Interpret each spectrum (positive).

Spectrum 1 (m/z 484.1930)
246.194,4%
361.163,100% "C20H25O6+ (C4H6NNaO2 lost)"
361.396,4%
362.166,19%
406.496,5%
411.114,12%
469.130,5%
Result: Ion formula probably C24H31NNaO8+. Elutes at 6.8 min.

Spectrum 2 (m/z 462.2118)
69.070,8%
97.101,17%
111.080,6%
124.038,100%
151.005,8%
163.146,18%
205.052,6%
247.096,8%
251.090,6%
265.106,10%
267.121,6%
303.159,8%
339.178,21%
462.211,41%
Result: Fragments with one fitting formula: 111.080 C7H11O+, 97.101 C7H13+, 69.070 C5H9+. No formula scored well. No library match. Elutes at 6.8 min.

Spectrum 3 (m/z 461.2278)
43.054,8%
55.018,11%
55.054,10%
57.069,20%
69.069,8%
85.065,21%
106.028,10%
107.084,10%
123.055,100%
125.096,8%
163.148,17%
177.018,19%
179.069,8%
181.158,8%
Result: Fragments with one fitting formula: 163.148 C12H19+, 125.096 C8H13O+, 123.055 C6H7N2O+, 85.065 C5H9O+, 69.069 C5H9+, 57.069 C4H9+, 55.054 C4H7+, 55.018 C3H3O+, 43.054 C3H7+. Tentative formulas, best first: C24H33N2O7+ 0.23. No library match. Elutes at 6.9 min.

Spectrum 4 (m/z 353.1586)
57.070,100% "C4H9+"
69.069,19% "C5H9+"
95.085,12% "C7H11+"
107.085,25% "C8H11+"
109.101,77% "C8H13+"
127.112,25% "C8H15O+"
165.015,11%
166.995,13%
177.018,30% "C9H5O4+ (C9H20O3 lost)"
177.056,14%
177.126,18%
203.034,14%
229.124,12%
247.132,53% "C15H19O3+ (C3H6O4 lost)"
Result: Ion formula probably C18H25O7+. Elutes at 7.0 min.

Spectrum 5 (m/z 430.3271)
86.096,17% "C5H12N+"
170.191,23%
233.149,6% "C10H21N2O4+ (C12H23NO lost)"
283.275,67%
311.270,100% "C18H35N2O2+ (C4H9NO3 lost)"
412.317,14% "C22H42N3O4+ (H2O lost)"
430.327,36% "C22H44N3O5+ (precursor)"
Result: Ion formula probably C22H44N3O5+. A better scan would help confirm this. Elutes at 7.1 min.

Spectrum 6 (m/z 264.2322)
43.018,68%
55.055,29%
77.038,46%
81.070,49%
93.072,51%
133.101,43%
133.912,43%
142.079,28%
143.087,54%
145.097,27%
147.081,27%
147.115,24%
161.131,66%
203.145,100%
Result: Ion C17H30NO+, likely [M+H]+ of C17H29NO; structure open. Much of the strong signal is not assigned to this ion. Elutes at 7.2 min.

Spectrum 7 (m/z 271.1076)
43.017,10% "C2H3O+"
68.057,4%
77.040,5%
86.060,4% "C4H8NO+ (C11H7NO2 lost)"
102.045,12%
103.053,15% "C8H7+ (C7H8N2O3 lost)"
124.040,9% "C6H6NO2+ (C9H9NO lost)"
130.065,100% "C9H8N+ (C6H7NO3 lost)"
131.068,4%
Result: Ion formula probably C15H15N2O3+. Elutes at 7.2 min.

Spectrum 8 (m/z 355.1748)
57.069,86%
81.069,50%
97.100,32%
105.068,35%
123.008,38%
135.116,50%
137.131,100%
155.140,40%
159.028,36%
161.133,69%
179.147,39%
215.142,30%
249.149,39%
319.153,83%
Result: Ion formula probably C18H27O7+. A better scan would help confirm this. Elutes at 7.2 min.

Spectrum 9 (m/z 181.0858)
43.017,31% "C2H3O+ (C8H10O2 lost)"
54.946,18%
68.996,52% "C3HO2+ (C7H12O lost)"
83.048,38% "C5H7O+ (C5H6O2 lost)"
91.054,81% "C7H7+ (C3H6O3 lost)"
93.070,59% "C7H9+ (C3H4O3 lost)"
103.053,20%
107.048,76% "C7H7O+ (C3H6O2 lost)"
121.067,39%
125.021,21%
140.070,38%
149.059,22% "C9H9O2+ (CH4O lost)"
163.073,18%
181.086,100% "C10H13O3+ (precursor)"
Result: Ion C10H13O3+, likely [M+H]+ of C10H12O3; structure open. Elutes at 7.4 min.
Possible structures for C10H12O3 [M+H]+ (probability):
- methyl (E)-3-(3-oxocyclohexen-1-yl)prop-2-enoate, COC(=O)C=CC1=CC(=O)CCC1 5%
- COC(=O)C12C(=O)CC3CCC1C32 4%
- methyl 2-(1-methyl-4-oxocyclohexa-2,5-dien-1-yl)acetate, COC(=O)CC1(C)C=CC(=O)C=C1 4%
- not listed 87%

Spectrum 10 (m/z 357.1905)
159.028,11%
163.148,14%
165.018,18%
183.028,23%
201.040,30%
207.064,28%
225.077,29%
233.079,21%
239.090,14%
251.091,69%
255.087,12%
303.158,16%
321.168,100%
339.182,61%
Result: Ion formula probably C18H29O7+. A better scan would help confirm this. Elutes at 7.5 min.

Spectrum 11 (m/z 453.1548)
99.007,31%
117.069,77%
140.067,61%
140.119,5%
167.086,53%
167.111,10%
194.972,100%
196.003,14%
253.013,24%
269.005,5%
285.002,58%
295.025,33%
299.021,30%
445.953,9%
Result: Fragments with one fitting formula: 117.069 C9H9+, 99.007 C4H3O3+. No formula scored well. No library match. Elutes at 7.7 min.

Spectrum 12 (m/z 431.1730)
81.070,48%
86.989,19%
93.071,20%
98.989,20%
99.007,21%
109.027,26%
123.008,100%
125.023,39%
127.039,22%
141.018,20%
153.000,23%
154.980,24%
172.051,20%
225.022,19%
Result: Fragments with one fitting formula: 141.018 C6H5O4+, 127.039 C6H7O3+, 125.023 C6H5O3+, 99.007 C4H3O3+, 81.070 C6H9+. No formula scored well. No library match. Elutes at 7.7 min.

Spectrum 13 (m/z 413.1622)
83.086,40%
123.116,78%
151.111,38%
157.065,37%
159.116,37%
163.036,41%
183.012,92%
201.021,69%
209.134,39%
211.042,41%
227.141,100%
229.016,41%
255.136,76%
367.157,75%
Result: Neutral losses: CH2O2 to 367.157. Fragments with one fitting formula: 123.116 C9H15+, 83.086 C6H11+. No formula scored well. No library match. Elutes at 7.8 min.

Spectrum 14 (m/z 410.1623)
69.069,14% "C5H9+"
84.089,11%
121.100,11% "C9H13+"
135.116,17% "C10H15+"
216.032,37% "C11H7ClN3+ (C12H18O2 lost)"
238.013,11%
242.012,84% "C14H7ClO2+•"
286.038,18%
298.038,35%
322.074,23% "C18H13ClN3O+ (C5H12O lost)"
364.158,13% "C22H23ClN3+ (CH2O2 lost)"
374.142,44% "C23H21ClN3+ (2 H2O lost)"
392.152,100% "C23H23ClN3O+ (H2O lost)"
410.161,12% "C23H25ClN3O2+ (precursor)"
Result: Ion formula probably C23H25ClN3O2+. Elutes at 7.8 min.

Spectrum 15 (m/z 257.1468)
74.938,6%
80.993,18%
96.078,100% "C4H11NNa+ (C6H11NO4 lost)"
96.098,7%
140.069,54% "C5H11NNaO2+ (C5H11NO2 lost)"
140.162,20%
174.110,3%
189.023,23%
Result: Ion formula probably C10H22N2NaO4+. A better scan would help confirm this. Elutes at 7.9 min.

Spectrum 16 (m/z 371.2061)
57.069,44% "C4H9+"
69.070,47% "C5H9+"
81.069,29% "C6H9+"
83.086,100% "C6H11+"
95.086,11%
97.101,24% "C7H13+"
107.086,10% "C8H11+"
179.071,25% "C10H11O3+ (C9H20O4 lost)"
207.065,16%
215.071,10%
233.080,21%
233.155,10%
251.090,11%
321.169,16% "C18H25O5+ (CH6O2 lost)"
Result: Ion formula probably C19H31O7+. Elutes at 8.1 min.

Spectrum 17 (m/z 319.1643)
43.017,37%
69.070,100% "C5H9+"
70.028,61% "C3H4NO+"
88.040,73% "C3H6NO2+"
89.070,15% "C3H9N2O+"
91.055,58%
105.068,13%
116.031,56%
143.083,18%
146.060,56% "C9H8NO+ (C8H15NO3 lost)"
162.126,44%
186.053,28%
200.109,46%
214.125,16%
Result: Ion formula probably C17H23N2O4+. Elutes at 8.1 min.

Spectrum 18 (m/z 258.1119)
41.037,17%
57.033,11% "C3H5O+"
57.042,5%
69.071,34% "C5H9+ (C10H7NO3 lost)"
117.057,26% "C8H7N+•"
142.077,26% "C11H10+•"
143.036,24% "C9H5NO+•"
144.044,18% "C9H6NO+ (C6H10O2 lost)"
144.079,11% "C10H10N+ (C5H6O3 lost)"
153.071,14%
154.065,49% "C11H8N+ (C4H8O3 lost)"
168.081,100% "C12H10N+ (C3H6O3 lost)"
182.096,11% "C13H12N+ (C2H4O3 lost)"
212.949,5%
Result: Ion formula probably C15H16NO3+. Elutes at 8.3 min.
Possible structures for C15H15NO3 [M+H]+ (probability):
- Ismine, CNc1ccccc1-c1cc2c(cc1CO)OCO2 8%
- 1-hydroxy-3-methoxy-1,2-dimethyl-9H-carbazol-4-one, COC1=C(C)C(C)(O)c2[nH]c3ccccc3c2C1=O 3%
- not listed 89%

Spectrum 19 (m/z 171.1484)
45.034,11% "C2H5O+ (C7H14N2 lost)"
45.043,2%
46.065,35% "C2H8N+ (C7H11NO lost)"
56.053,1%
72.045,20% "C3H6NO+ (C6H13N lost)"
83.085,6% "C6H11+ (C3H8N2O lost)"
88.979,1%
89.071,31% "C3H9N2O+ (C6H10 lost)"
89.096,13% "C5H13O+ (C4H6N2 lost)"
110.096,6% "C7H12N+ (C2H7NO lost)"
112.976,3%
126.019,1%
129.955,2%
171.149,100% "C9H19N2O+ (precursor)"
Result: [M+H]+ of C9H18N2O, probably 3-Cyclohexyl-1,1-dimethylurea, CN(C)C(=O)NC1CCCCC1. Class: Organic carbonic acids and derivatives. Elutes at 8.4 min.
Possible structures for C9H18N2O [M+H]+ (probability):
- 3-Cyclohexyl-1,1-dimethylurea, CN(C)C(=O)NC1CCCCC1 70%
- not listed 30%

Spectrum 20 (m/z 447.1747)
71.087,24%
143.033,50% "C6H7O4+"
170.060,74% "C11H8NO+"
186.222,58%
202.086,13% "C12H12NO2+"
212.106,36% "C14H14NO+"
249.982,8%
255.113,100% "C15H15N2O2+ (C7H12O6 lost)"
259.144,43% "C15H19N2O2+ (C7H8O6 lost)"
287.137,12%
288.140,13%
366.133,9% "C21H20NO5+ (CH7NO3 lost)"
385.226,11%
397.137,18% "C21H21N2O6+ (CH6O2 lost)"
Result: Ion formula probably C22H27N2O8+. Elutes at 8.5 min.

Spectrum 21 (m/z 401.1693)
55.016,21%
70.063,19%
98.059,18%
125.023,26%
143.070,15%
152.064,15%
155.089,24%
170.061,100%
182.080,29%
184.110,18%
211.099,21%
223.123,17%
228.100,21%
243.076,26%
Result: Ion formula C21H25N2O6+; adduct and structure open. A better scan would help confirm this. Elutes at 8.5 min.

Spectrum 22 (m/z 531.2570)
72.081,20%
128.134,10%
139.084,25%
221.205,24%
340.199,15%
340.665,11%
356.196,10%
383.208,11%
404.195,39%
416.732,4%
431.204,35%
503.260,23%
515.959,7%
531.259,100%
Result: Neutral losses: CO to 503.260. Fragments with one fitting formula: 72.081 C4H10N+. No formula scored well. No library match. Elutes at 8.8 min.

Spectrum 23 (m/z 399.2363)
57.069,12%
69.069,11% "C5H9+"
81.069,10% "C6H9+"
83.085,32% "C6H11+"
157.158,100% "C10H21O+"
163.150,6%
199.206,19% "C13H27O+"
201.038,8% "C8H9O6+ (C13H26O lost)"
237.077,9%
321.168,13% "C18H25O5+ (C3H10O2 lost)"
339.179,26% "C18H27O6+ (C3H8O lost)"
349.115,6%
381.144,16%
399.240,10% "C21H35O7+ (precursor)"
Result: Ion formula probably C21H35O7+. Elutes at 8.9 min.

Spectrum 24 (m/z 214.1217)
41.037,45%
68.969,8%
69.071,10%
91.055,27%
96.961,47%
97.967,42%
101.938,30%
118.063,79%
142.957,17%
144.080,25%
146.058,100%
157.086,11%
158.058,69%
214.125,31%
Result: Ion formula C14H16NO+; adduct and structure open. A better scan would help confirm this. Much of the strong signal is not assigned to this ion. Elutes at 9.0 min.

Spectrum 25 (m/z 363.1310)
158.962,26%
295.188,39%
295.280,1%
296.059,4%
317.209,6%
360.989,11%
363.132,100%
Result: Ion formula probably C19H20N2NaO4+. This ion alone may not settle the call. Elutes at 9.3 min.

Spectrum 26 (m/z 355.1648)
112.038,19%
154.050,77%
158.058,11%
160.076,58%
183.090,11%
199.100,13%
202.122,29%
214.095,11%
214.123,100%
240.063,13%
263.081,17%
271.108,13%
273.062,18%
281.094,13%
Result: Fragments with one fitting formula: 154.050 C7H8NO3+. No formula scored well. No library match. Elutes at 9.4 min.

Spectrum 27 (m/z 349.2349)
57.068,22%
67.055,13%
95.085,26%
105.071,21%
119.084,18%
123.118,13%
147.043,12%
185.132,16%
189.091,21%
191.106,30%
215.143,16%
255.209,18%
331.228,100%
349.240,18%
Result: Fragments with one fitting formula: 95.085 C7H11+, 67.055 C5H7+. No formula scored well. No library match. Elutes at 9.5 min.

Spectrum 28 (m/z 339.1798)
55.054,73% "C4H7+"
57.070,47% "C4H9+"
71.085,50% "C5H11+"
81.070,44% "C6H9+"
83.085,97% "C6H11+"
95.085,51% "C7H11+"
97.101,100% "C7H13+"
109.100,30% "C8H13+"
111.079,30%
123.008,34%
163.148,66% "C12H19+ (C6H8O6 lost)"
175.075,31% "C11H11O2+ (C7H16O4 lost)"
177.019,79% "C9H5O4+ (C9H22O2 lost)"
181.158,45% "C12H21O+ (C6H6O5 lost)"
Result: Ion C18H27O6+, likely [M+H]+ of C18H26O6; structure open. Elutes at 9.7 min.
Possible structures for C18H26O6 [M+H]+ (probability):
- CCCCCCCCCCCC(=O)C1=C(O)C(=CC(=O)O)OC1=O (in silico) 12%
- not listed 88%

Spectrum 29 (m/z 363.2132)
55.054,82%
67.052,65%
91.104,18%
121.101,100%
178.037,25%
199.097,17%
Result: Fragments with one fitting formula: 121.101 C9H13+, 55.054 C4H7+. Tentative formulas, best first: C19H32NaO5+ 0.10. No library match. Elutes at 9.8 min.

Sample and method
Organism or sample type: Aspergillus section Flavi
Acquired on: Agilent Quadrupole Time-of-Flight LC/MS
Study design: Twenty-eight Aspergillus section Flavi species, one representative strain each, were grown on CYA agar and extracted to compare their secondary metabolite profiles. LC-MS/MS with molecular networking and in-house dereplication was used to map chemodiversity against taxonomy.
Run details: time: 7 days; material: agar culture plugs; medium: Czapek yeast agar (CYA); extract: isopropanol:ethyl acetate (1:3) with 1% formic acid
Project: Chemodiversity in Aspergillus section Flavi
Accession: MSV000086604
